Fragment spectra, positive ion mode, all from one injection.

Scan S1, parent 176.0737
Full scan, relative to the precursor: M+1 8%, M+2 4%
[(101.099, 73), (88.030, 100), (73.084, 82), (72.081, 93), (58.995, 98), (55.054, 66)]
Best ion formula, uncertain: C7H14NO2S+. Class: Carboxylic acids and derivatives. tR 1.9 min. CE 50.
Peak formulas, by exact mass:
- 55.054 C4H7+
- 58.995 C2H3S+
- 72.081 C4H10N+
Candidates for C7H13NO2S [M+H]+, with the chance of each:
- 0.14 2-propyl-1,3-thiazolidine-4-carboxylic acid, CCCC1NC(C(=O)O)CS1
- 0.04 2-(ethanethioylamino)-3-methylbutanoic acid, CC(=S)NC(C(=O)O)C(C)C
- 0.82 other

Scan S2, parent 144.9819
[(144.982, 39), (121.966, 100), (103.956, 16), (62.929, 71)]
Reads as inorganic or metal-containing ion. This scan alone may not settle the call. tR 2.0 min. CE 50.

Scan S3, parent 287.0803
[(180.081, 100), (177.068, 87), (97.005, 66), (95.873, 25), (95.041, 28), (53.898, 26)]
Best ion formula, uncertain: C9H21O6P2+. This scan alone may not settle the call. Much of the strong signal is not assigned to this ion. tR 2.0 min. CE 50.

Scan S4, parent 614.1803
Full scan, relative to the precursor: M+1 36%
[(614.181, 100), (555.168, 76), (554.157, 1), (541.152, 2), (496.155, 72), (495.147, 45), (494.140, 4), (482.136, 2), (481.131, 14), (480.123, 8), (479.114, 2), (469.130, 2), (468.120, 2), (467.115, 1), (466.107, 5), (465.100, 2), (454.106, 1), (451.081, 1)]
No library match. Formula candidates: C37H28NO8+ (score 0.52, explains 98%). The first would be C37H27NO8 as [M+H]+. Under C37H28NO8+: fragment formulas: 496.155 C33H22NO4+, 494.140 C33H20NO4+, 480.123 C32H18NO4+, 466.107 C31H16NO4+. tR 1.9 min. CE 50.

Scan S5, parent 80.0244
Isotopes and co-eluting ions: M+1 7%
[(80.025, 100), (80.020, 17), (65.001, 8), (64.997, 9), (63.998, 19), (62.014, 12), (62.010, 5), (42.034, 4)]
Composition C2H7OS+; not identified further. What was isolated is the M+1 isotope of that ion. tR 2.0 min. CE 50.

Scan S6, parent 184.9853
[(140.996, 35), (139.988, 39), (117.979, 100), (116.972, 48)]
Reads as inorganic or metal-containing ion. This scan alone may not settle the call. tR 1.9 min. CE 50.

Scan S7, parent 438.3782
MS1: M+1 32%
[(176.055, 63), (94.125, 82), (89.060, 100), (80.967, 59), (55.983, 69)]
Best ion formula, uncertain: C23H52NO6+. This scan alone may not settle the call. Much of the strong signal is not assigned to this ion. tR 2.0 min. CE 50.

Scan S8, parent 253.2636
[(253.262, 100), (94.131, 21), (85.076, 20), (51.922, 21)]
Best ion formula, uncertain: C16H33N2+. This scan alone may not settle the call. tR 2.0 min. CE 50.

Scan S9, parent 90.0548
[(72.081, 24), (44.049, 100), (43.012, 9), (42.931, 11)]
Likely formula C3H7NO2 ([M+H]+, ion C3H8NO2+). This scan alone may not settle the call. tR 1.9 min. CE 50.
Peak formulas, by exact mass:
- 44.049 C2H6N+ (loss of CH2O2)
Candidates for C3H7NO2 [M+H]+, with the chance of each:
- 0.13 Sarcosine, CNCC(=O)O
- 0.03 Alanine, CC(N)C(=O)O
- 0.03 beta-Alanine, NCCC(=O)O
- 0.81 other

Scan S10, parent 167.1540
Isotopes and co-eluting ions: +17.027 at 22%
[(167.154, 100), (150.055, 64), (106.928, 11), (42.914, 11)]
Best ion formula, uncertain: C10H19N2+. tR 1.9 min. CE 50.

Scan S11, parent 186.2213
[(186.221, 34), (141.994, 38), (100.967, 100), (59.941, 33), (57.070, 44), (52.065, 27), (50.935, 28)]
Best ion formula, uncertain: C12H28N+. Much of the strong signal is not assigned to this ion. The spectrum may be mixed. tR 2.0 min. CE 50.

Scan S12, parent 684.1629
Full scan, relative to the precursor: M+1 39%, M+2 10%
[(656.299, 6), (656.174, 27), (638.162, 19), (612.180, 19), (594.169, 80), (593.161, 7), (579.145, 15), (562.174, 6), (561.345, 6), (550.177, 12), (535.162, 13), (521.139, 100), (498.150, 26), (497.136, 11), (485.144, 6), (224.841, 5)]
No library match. Formula candidates: C40H28N3NaO5P+ (score 0.11, explains 81%). tR 1.9 min. CE 50.

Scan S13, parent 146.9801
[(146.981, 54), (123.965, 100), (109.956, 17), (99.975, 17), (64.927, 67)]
Reads as inorganic or metal-containing ion. tR 2.0 min. CE 50.

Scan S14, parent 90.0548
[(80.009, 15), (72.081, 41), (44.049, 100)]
Likely formula C3H7NO2 ([M+H]+, ion C3H8NO2+). tR 2.0 min. CE 50.
Peak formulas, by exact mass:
- 44.049 C2H6N+ (loss of CH2O2)
Candidates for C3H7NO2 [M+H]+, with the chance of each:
- 0.14 Alanine, CC(N)C(=O)O
- 0.03 Sarcosine, CNCC(=O)O
- 0.83 other

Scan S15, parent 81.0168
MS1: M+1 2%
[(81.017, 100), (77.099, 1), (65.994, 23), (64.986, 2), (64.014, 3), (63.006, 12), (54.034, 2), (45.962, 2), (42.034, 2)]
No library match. Formula: undetermined. Precursor loses H2O to 63.006. tR 1.9 min. CE 50.

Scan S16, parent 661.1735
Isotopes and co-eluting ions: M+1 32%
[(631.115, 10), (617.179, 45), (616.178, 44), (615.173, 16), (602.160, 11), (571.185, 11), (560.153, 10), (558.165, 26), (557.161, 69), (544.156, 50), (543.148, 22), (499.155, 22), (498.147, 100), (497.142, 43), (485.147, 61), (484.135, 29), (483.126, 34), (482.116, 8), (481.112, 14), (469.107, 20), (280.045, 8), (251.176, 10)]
Best ion formula, uncertain: C29H34NaO16+. This scan alone may not settle the call. tR 2.0 min. CE 50.

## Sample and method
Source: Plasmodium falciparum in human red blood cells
MS platform: Thermo Orbitrap Exploris 240
Dose: 41 µM
Strain: PfD7-GFP
Time: 8 h
Material: red blood cells
Health: infected
Sample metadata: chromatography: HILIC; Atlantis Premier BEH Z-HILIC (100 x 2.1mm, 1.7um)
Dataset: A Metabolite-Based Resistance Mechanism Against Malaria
